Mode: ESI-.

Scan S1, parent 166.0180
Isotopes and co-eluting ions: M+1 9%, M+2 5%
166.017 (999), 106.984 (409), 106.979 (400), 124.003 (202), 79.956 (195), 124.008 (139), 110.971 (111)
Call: Ion formula C4H8NO4S-; adduct and structure open. This scan alone may not settle the call. Some main peaks are unassigned, so the spectrum may be mixed. Eluted at 50 s. CE 15.

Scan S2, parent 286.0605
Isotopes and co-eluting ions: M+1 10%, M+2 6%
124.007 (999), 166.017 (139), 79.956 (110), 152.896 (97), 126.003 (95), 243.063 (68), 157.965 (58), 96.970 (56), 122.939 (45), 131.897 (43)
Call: Precursor loses C6H10O5 to 124.007. Formula candidates: C10H13N3O5P-, score 0.18; C8H16NO8S-, score 0.09. Eluted at 54 s. CE 15.

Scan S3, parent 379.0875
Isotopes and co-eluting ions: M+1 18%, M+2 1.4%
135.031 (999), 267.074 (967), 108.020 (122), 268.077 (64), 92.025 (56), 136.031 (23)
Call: Unknown. Eluted at 66 s. CE 15.

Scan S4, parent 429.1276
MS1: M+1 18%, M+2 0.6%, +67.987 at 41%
135.031 (999), 135.034 (841), 130.087 (454, C6H12NO2-), 92.025 (426, C4H2N3-), 171.946 (286), 293.990 (241), 197.979 (219), 224.092 (207, C9H12N4O3-•), 238.964 (207), 292.076 (207)
Call: C16H21N4O10-; most likely C16H22N4O10 as [M-H]-. No structure assigned. Class: Purine nucleosides. This scan alone may not settle the call. Eluted at 82 s. CE 15.

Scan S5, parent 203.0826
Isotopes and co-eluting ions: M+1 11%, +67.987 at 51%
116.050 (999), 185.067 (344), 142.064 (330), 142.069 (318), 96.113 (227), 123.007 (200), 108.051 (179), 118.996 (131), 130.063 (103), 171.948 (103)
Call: C11H11N2O2-; most likely C11H12N2O2 as [M-H]-. No structure assigned. Some main peaks are unassigned, so the spectrum may be mixed. Eluted at 114 s. CE 15.

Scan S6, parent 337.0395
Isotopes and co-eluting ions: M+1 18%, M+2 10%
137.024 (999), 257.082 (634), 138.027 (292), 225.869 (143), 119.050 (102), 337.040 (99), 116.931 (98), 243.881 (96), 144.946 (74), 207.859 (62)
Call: Precursor loses SO3 to 257.082. Formula candidates: C15H13O7S-, score 0.39. Eluted at 186 s. CE 15.

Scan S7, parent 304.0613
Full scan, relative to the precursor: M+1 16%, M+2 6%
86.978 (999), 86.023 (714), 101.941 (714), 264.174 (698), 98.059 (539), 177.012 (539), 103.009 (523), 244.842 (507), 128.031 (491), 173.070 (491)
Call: No confident match or formula. Eluted at 205 s. CE 15.

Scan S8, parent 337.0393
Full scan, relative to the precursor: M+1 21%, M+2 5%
135.045 (999, C8H7O2-), 257.083 (762, C15H13O4- (SO3 lost)), 337.036 (280, C15H13O7S- precursor), 244.880 (218), 254.109 (214), 258.085 (190), 121.031 (187), 121.027 (182), 83.897 (158), 224.060 (137)
Call: C15H13O7S-; most likely C15H14O7S as [M-H]-. No structure assigned. This scan alone may not settle the call. Eluted at 218 s. CE 15.

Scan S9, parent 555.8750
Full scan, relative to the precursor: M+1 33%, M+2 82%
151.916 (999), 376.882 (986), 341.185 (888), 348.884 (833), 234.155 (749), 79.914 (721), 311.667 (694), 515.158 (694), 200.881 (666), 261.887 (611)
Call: Reads as inorganic or metal-containing ion. This scan alone may not settle the call. Eluted at 331 s. CE 15.

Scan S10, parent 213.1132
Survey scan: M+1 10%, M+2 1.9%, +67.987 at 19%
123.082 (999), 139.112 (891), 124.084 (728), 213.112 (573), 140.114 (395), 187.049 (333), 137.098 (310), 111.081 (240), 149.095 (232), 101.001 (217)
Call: Precursor loses C2H2O3 to 139.112. Eluted at 334 s. CE 15.

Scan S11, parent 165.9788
134.007 (999, C7H4NS- (S lost)), 148.901 (380), 165.982 (317), 102.036 (161, C7H4N- (S2 lost))
Call: [M-H]- of C7H5NS2, probably 2-Mercaptobenzothiazole, Sc1nc2ccccc2s1. This scan alone may not settle the call. The spectrum may be mixed. Eluted at 354 s. CE 15.
Candidates for C7H5NS2 [M-H]-, with the chance of each: 2-Mercaptobenzothiazole, Sc1nc2ccccc2s1 84%; none of these 16%

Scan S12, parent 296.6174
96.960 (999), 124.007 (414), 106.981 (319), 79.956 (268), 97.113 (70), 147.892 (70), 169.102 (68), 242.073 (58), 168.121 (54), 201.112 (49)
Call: Reads as multiply charged ion. Another ion of the same compound would help confirm this. Eluted at 379 s. CE 15.

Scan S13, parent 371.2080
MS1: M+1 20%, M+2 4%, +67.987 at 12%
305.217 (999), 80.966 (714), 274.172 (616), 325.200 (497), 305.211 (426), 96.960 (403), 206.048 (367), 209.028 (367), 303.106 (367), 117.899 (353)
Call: Tentative composition C19H31O7-. Some main peaks are unassigned, so the spectrum may be mixed. Eluted at 452 s. CE 15.

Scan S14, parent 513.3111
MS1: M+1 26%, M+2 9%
513.311 (999, C24H49O9S- precursor), 96.960 (35, HO4S-), 167.005 (8), 122.976 (5, C2H3O4S-), 343.382 (5)
Call: Tentative composition C24H49O9S-. Eluted at 510 s. CE 15.
Candidates for C24H50O9S [M-H]-, with the chance of each: CCCCCCCCCCCCCCOCCOCCOCCOCCOCCOS(=O)(=O)O 33%; none of these 67%

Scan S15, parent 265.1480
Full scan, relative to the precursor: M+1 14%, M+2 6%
265.147 (999, C12H25O4S- precursor), 96.960 (427, HO4S-), 253.107 (77), 165.983 (53), 178.020 (53), 97.082 (44), 141.907 (44), 248.140 (42), 96.998 (33), 98.106 (30)
Call: C12H25O4S-; most likely C12H26O4S as [M-H]-. No structure assigned. Class: Organic sulfuric acids and derivatives. Eluted at 532 s. CE 15.
Candidates for C12H26O4S [M-H]-, with the chance of each: Dodecyl sulfate, CCCCCCCCCCCCOS(=O)(=O)O 23%; none of these 77%

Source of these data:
MS platform: Waters SYNAPT G2-S
